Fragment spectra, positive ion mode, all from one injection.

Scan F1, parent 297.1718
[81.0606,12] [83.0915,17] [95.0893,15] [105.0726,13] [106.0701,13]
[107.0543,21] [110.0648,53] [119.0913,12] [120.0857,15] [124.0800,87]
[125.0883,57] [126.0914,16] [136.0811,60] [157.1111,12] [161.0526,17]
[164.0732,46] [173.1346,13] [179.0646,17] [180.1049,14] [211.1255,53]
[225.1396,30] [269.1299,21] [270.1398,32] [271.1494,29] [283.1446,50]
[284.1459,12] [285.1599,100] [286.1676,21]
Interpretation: Best ion formula, uncertain: C16H25O5+. The call may need more than this one scan. Much of the strong signal is not assigned to this ion. tR 265 s.

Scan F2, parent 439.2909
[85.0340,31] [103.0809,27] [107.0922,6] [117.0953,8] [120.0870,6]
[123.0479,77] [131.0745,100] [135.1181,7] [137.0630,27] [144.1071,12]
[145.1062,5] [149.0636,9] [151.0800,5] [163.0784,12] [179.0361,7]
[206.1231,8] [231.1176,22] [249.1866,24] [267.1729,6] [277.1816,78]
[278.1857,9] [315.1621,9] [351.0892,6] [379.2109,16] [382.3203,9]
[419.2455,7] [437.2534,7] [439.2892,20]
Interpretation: Best ion formula, uncertain: C21H43O9+. Another ion of the same compound would help confirm this. Much of the strong signal is not assigned to this ion. tR 291 s.

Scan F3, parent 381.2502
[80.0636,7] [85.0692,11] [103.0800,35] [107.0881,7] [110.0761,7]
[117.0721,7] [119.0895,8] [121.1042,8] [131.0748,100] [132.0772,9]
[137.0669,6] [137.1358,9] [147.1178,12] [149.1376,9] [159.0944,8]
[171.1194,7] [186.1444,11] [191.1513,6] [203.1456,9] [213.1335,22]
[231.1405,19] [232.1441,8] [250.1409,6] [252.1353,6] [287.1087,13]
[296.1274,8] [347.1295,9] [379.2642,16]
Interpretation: Best ion formula, uncertain: C18H37O8+. Another ion of the same compound would help confirm this. Much of the strong signal is not assigned to this ion. tR 270 s.

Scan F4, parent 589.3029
[299.1409,15](C17H19N2O3+) [333.1859,5](C23H25O2+) [343.1672,6](C19H23N2O4+) [346.1936,10](C22H24N3O+) [348.2090,20](C22H26N3O+)
[349.2125,6] [392.1997,15](C23H26N3O3+ (loss of C10H15NO3)) [405.2072,6] [406.2137,17](C24H28N3O3+ (loss of C9H13NO3)) [407.2167,5]
[421.2378,25] [422.2423,8] [447.2163,9](C28H31O5+ (loss of C5H10N4O)) [464.2198,100](C26H30N3O5+ (loss of C7H11NO)) [465.2266,98](C28H33O6+ (loss of C5H8N4))
[466.2335,80](C26H32N3O5+ (loss of C7H9NO)) [467.2374,19] [589.3032,30](C33H41N4O6+ precursor)
Interpretation: C33H41N4O6+; most likely C33H40N4O6 as [M+H]+. No structure assigned. Class: Tetrapyrroles and derivatives. Estimated probability 0.87. tR 294 s.
Chance of each structure for C33H40N4O6 [M+H]+: CC=C1C(=CC2=NC(=Cc3[nH]c(CC4NC(=O)C(CC)=C4C)c(C)c3CCC(=O)O)C(CCC(=O)O)=C2C)NC(=O)C1C (in silico), p=0.13; other, p=0.87

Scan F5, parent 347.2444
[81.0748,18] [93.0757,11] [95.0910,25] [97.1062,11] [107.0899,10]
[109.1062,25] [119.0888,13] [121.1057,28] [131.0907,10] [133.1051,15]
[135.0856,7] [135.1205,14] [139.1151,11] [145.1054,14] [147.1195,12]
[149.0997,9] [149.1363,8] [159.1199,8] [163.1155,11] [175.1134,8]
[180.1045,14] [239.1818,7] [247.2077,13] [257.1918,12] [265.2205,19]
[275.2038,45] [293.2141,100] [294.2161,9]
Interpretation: Composition C18H35O6+; not identified further. This scan alone may not settle the call. Much of the strong signal is not assigned to this ion. tR 289 s.

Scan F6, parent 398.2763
[103.0798,13] [117.0973,5] [131.0743,64] [132.0792,4] [187.1508,4]
[263.0862,4] [331.2118,100](C17H31O6+ (loss of CH9NO2)) [361.2877,5] [381.3136,4] [395.2406,5]
[396.2705,11]
Interpretation: Best ion formula, uncertain: C18H40NO8+. Another ion of the same compound would help confirm this. Estimated probability 0.82. tR 269 s.

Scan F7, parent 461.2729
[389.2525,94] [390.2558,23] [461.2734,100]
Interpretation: C21H42NaO9+; most likely C21H42O9 as [M+Na]+. No structure assigned. Estimated probability 0.78. tR 290 s.
Chance of each structure for C21H42O9 [M+Na]+: CC(O)COC(C)COC(C)COC(C)COC(C)COC(C)COCCC(=O)O, p=0.24; CC(O)COC(C)COC(C)COC(C)COC(C)COC(C)COC(C)C(=O)O (in silico), p=0.11; other, p=0.65

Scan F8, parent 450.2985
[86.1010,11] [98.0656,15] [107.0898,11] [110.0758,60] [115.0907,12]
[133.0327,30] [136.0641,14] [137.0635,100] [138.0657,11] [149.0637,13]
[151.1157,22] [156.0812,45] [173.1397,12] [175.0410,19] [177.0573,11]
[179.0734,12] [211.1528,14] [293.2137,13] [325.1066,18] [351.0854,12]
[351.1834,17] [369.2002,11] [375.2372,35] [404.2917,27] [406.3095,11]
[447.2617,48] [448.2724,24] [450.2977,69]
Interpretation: Best ion formula, uncertain: C24H40N3O5+. This scan alone may not settle the call. Much of the strong signal is not assigned to this ion. tR 272 s.

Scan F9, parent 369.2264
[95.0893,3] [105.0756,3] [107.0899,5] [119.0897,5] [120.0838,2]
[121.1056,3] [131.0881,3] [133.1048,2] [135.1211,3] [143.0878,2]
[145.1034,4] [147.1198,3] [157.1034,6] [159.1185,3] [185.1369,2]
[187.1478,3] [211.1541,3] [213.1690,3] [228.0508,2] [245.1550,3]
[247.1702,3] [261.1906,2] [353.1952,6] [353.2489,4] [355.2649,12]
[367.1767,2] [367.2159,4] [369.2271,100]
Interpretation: Composition C18H34NaO6+; not identified further. Another ion of the same compound would help confirm this. tR 289 s.

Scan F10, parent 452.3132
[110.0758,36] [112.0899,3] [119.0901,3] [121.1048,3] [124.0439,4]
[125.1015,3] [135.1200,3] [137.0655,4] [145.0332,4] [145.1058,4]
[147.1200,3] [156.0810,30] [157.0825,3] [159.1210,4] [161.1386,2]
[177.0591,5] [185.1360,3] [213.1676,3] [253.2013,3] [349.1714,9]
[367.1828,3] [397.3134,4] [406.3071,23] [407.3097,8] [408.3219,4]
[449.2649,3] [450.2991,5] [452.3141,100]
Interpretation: Best ion formula, uncertain: C24H42N3O5+. tR 281 s.

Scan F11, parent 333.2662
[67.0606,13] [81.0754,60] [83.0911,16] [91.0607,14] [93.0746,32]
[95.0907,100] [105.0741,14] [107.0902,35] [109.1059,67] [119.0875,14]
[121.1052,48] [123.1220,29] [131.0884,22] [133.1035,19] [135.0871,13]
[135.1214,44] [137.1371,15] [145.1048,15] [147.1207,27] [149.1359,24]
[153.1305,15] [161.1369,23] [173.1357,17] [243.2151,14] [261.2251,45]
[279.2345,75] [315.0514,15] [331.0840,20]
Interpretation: C18H37O5+; most likely C18H36O5 as [M+H]+. No structure assigned. Much of the strong signal is not assigned to this ion. tR 294 s.

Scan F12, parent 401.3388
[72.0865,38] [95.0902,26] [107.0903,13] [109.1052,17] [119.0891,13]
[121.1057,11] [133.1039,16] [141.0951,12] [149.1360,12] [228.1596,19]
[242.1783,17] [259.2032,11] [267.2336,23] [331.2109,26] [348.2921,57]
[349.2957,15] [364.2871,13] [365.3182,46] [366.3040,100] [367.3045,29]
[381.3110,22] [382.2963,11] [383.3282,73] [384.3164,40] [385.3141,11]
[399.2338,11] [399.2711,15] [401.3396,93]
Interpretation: Composition C22H45N2O4+; not identified further. This scan alone may not settle the call. tR 287 s.

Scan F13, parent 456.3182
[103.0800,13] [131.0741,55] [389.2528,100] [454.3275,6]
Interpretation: Best ion formula, uncertain: C21H46NO9+. This scan alone may not settle the call. tR 291 s.

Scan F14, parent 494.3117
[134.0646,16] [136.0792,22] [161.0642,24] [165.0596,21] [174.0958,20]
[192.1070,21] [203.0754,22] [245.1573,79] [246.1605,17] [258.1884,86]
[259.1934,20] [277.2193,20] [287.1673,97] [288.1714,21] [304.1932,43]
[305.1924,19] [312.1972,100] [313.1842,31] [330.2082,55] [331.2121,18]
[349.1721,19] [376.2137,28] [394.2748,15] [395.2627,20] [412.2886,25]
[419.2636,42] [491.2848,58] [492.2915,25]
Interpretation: Best ion formula, uncertain: C27H44NO7+. The call may need more than this one scan. tR 285 s.

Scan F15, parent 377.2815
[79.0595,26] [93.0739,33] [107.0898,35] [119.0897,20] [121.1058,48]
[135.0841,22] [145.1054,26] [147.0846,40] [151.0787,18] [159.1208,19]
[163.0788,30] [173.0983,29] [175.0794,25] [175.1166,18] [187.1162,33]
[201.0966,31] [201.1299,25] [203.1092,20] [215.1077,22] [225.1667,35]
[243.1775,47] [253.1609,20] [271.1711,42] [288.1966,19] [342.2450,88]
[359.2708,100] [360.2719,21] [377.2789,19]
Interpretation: Best ion formula, uncertain: C22H37N2O3+. This scan alone may not settle the call. Much of the strong signal is not assigned to this ion. tR 289 s.

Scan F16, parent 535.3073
[85.0337,8] [107.0903,4] [121.1052,7] [126.0261,25](C5H6N2S+•) [133.1037,4]
[135.1204,4] [137.1009,4] [144.1054,9] [147.1214,6](C8H19S+) [148.0084,9](C4H6NO3S+)
[213.1664,6](C16H21+) [221.1926,4](C15H25O+) [231.1777,7](C13H27OS+) [249.1883,26](C13H29O2S+) [250.1912,6]
[337.2551,4] [351.2173,5] [356.1931,4](C18H30NO4S+ (loss of C7H17NO4)) [374.2023,6](C18H32NO5S+ (loss of C7H15NO3)) [409.3079,12](C23H41N2O4+ (loss of C2H6O4S))
[410.2934,65] [411.2949,15] [462.2700,9] [463.2870,8](C22H43N2O6S+ (loss of C3H4O2)) [484.2511,4]
[502.2630,4] [533.3049,4] [535.3073,100]
Interpretation: Best ion formula, uncertain: C25H47N2O8S+. Estimated probability 0.64. tR 281 s.
Chance of each structure for C25H46N2O8S [M+H]+: C[N+](C)(C)CC(CC(=O)[O-])OC(=O)CCCCCCCC=CCCCCCC(=O)NCCS(=O)(=O)O (in silico), p=0.22; other, p=0.78

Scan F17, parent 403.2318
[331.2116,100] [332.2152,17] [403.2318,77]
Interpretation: C18H36NaO8+; most likely C18H36O8 as [M+Na]+. No structure assigned. Estimated probability 0.85. tR 268 s.
Chance of each structure for C18H36O8 [M+Na]+: CC(O)COC(C)COC(C)COC(C)COC(C)COCCC(=O)O, p=0.30; CCC(C)COCCOCCOCCOCCOCCOCCC(=O)O, p=0.12; CC(O)COC(C)COC(C)COC(C)COC(C)COC(C)C(=O)O (in silico), p=0.03; other, p=0.55

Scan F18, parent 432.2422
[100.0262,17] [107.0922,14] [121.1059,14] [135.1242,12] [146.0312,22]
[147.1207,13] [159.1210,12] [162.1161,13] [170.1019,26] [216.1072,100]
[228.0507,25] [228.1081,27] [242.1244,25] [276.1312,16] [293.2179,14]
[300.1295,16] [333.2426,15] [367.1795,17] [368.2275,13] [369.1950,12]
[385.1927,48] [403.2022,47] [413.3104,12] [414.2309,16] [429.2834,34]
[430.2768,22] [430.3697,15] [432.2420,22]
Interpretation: Losses from the precursor: H2O to 414.2309, CH2O2 + H2O to 368.2275. tR 287 s.

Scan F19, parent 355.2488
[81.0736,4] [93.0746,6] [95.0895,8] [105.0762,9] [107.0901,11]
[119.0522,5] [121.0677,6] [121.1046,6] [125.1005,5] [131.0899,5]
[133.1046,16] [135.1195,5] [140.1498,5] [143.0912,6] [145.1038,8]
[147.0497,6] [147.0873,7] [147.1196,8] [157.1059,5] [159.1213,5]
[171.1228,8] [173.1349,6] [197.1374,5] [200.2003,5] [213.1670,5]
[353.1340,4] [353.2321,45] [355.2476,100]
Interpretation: Best ion formula, uncertain: C18H36NaO5+. Another ion of the same compound would help confirm this. tR 295 s.

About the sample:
Organism: Mus musculus
Acquired on: impact
Latitude and longitude as deposited: 32.84 N, 117.26 W
Method: LC-MS C18 positive ESI, maXis Impact
Infection phase: post
Treatment: uninfected control
Material: feces
Extract: 50% methanol
Health: healthy
Time: day 3 post-infection
